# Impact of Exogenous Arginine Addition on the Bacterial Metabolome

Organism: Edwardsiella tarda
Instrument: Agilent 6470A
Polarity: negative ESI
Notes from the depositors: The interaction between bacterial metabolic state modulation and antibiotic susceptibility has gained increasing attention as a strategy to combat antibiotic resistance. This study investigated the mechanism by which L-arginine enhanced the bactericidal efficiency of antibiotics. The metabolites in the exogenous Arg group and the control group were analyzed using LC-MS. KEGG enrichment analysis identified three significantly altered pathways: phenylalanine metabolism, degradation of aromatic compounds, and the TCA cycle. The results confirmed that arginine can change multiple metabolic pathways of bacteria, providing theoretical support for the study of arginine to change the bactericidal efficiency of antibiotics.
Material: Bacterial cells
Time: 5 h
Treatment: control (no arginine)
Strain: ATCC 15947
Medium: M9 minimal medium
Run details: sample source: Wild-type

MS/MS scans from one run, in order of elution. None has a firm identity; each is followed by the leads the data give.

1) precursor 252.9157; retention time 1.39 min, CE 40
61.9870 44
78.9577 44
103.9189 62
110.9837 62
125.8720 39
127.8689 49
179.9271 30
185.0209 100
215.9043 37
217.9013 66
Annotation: Likely inorganic or metal-containing ion. The spectrum may be mixed.

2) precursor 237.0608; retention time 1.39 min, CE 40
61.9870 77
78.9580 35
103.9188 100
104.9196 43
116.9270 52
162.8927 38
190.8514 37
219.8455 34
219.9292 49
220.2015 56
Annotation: Likely inorganic or metal-containing ion. A better scan would help confirm this. The spectrum may be mixed.

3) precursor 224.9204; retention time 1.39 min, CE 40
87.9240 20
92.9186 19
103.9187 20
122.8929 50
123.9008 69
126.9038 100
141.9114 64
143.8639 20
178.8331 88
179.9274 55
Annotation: Likely inorganic or metal-containing ion. The spectrum may be mixed.

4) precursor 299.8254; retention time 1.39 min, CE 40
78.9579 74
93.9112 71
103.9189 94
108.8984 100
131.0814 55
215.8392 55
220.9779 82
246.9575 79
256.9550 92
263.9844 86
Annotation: Likely inorganic or metal-containing ion. The spectrum may be mixed.

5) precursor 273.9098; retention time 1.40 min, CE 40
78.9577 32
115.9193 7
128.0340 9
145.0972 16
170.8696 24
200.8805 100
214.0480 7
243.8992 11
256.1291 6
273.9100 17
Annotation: Likely inorganic or metal-containing ion. The spectrum may be mixed.

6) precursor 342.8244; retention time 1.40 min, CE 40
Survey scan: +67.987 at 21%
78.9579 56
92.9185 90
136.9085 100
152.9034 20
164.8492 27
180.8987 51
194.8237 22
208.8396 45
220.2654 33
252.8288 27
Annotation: Likely inorganic or metal-containing ion.

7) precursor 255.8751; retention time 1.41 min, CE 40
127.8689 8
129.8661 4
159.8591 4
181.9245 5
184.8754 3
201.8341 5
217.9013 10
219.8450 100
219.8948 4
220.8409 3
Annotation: Likely inorganic or metal-containing ion. The spectrum may be mixed.

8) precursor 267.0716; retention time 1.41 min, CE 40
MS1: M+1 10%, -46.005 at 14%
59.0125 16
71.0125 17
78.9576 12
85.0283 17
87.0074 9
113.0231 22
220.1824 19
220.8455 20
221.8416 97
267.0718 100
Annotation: Tentative composition C9H15O9-.

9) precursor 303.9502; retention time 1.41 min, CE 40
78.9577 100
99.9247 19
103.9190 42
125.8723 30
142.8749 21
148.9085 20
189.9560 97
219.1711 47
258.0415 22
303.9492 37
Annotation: Likely inorganic or metal-containing ion. The spectrum may be mixed.

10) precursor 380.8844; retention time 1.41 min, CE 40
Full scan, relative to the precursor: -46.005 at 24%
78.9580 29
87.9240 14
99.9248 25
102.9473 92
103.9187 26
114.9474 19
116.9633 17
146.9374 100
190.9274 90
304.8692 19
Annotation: Likely inorganic or metal-containing ion.

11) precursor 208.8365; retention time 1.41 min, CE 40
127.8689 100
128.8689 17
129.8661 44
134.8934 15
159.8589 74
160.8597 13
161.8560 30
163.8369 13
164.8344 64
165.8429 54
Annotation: Likely inorganic or metal-containing ion. The spectrum may be mixed.

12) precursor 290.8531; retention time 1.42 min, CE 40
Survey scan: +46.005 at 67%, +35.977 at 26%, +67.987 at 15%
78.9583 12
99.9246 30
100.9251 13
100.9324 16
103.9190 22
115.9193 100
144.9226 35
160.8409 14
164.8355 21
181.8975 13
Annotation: Likely inorganic or metal-containing ion.

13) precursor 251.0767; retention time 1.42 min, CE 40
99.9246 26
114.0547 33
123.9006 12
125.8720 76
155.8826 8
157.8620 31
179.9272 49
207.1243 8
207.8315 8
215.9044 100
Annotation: Likely inorganic or metal-containing ion. A better scan would help confirm this. The spectrum may be mixed.

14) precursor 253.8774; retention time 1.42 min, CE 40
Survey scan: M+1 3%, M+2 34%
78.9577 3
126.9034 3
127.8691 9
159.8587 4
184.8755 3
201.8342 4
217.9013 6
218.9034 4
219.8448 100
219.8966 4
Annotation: Likely inorganic or metal-containing ion.

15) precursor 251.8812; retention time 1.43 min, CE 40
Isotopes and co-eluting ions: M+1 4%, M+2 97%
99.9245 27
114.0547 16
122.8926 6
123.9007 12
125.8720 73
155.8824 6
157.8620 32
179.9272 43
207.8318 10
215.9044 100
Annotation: Likely inorganic or metal-containing ion.

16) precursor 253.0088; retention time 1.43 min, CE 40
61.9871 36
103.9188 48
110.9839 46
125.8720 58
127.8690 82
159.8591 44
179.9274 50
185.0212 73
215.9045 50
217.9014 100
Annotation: Ion formula C5H11NaO8P-; adduct and structure open. Another ion of the same compound would help confirm this. Some main peaks are unassigned, so the spectrum may be mixed. The spectrum may be mixed.

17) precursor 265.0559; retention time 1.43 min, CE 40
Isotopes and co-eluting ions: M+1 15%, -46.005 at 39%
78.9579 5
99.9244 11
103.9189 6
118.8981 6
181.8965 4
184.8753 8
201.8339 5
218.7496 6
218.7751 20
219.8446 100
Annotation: Likely inorganic or metal-containing ion.

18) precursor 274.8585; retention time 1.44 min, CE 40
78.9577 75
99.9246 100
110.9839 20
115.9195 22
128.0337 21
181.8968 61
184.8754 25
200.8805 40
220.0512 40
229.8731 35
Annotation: Likely inorganic or metal-containing ion. The spectrum may be mixed.

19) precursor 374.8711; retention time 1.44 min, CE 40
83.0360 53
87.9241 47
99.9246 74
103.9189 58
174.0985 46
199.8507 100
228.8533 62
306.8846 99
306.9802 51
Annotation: Likely inorganic or metal-containing ion.

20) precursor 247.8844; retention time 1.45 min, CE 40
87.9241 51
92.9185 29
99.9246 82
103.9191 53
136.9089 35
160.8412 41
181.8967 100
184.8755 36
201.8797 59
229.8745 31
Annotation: Likely inorganic or metal-containing ion. The spectrum may be mixed.

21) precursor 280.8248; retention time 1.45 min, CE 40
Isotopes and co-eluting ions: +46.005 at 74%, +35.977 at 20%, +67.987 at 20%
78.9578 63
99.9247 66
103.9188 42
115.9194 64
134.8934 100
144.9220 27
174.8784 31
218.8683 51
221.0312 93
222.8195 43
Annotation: Likely inorganic or metal-containing ion.

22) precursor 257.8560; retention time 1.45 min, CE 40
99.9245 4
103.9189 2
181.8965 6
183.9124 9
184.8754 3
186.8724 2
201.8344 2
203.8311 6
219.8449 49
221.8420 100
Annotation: Likely inorganic or metal-containing ion. The spectrum may be mixed.

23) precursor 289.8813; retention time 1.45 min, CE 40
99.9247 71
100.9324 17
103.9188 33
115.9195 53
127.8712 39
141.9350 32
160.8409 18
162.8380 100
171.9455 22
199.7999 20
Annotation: Likely inorganic or metal-containing ion. The spectrum may be mixed.

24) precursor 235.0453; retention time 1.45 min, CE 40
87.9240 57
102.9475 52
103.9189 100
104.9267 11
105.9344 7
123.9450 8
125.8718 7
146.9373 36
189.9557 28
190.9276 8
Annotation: Likely inorganic or metal-containing ion. The spectrum may be mixed.

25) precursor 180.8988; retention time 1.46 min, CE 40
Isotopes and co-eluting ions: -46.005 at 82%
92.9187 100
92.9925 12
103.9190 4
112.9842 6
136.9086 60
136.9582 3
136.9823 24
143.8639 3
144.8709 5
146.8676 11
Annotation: Likely inorganic or metal-containing ion.

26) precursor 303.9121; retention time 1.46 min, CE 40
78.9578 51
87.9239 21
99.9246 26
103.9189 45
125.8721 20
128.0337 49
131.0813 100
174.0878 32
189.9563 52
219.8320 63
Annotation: Likely inorganic or metal-containing ion. The spectrum may be mixed.

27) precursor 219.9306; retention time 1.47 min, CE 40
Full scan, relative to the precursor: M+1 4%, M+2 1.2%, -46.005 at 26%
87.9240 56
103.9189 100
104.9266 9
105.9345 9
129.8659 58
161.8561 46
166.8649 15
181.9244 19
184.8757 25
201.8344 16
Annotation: Likely inorganic or metal-containing ion.

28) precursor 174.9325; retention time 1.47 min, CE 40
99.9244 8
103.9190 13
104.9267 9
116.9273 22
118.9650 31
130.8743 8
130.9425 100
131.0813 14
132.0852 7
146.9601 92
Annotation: Likely inorganic or metal-containing ion. The spectrum may be mixed.

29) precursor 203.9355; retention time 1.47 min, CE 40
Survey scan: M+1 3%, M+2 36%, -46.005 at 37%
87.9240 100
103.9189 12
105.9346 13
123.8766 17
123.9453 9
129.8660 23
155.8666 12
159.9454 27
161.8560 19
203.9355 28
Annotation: Likely inorganic or metal-containing ion.

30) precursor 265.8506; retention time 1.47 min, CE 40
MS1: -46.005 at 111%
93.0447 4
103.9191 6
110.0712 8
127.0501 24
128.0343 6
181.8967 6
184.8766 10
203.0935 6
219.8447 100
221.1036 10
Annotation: Likely inorganic or metal-containing ion.

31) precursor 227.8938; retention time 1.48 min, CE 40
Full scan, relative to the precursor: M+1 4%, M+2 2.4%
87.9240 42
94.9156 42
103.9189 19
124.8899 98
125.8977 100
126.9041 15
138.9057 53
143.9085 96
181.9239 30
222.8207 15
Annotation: Likely inorganic or metal-containing ion.

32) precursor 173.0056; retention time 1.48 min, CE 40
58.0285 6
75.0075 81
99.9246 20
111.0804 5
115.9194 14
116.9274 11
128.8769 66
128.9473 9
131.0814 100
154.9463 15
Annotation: Likely inorganic or metal-containing ion. The spectrum may be mixed.

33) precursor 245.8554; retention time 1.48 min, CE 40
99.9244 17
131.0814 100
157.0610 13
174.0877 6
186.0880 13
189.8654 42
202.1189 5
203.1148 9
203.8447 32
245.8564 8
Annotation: Likely inorganic or metal-containing ion. A better scan would help confirm this. The spectrum may be mixed.

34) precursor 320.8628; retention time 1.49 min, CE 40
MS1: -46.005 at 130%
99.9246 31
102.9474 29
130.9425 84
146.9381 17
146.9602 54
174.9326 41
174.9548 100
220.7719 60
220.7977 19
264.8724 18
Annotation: Likely inorganic or metal-containing ion.
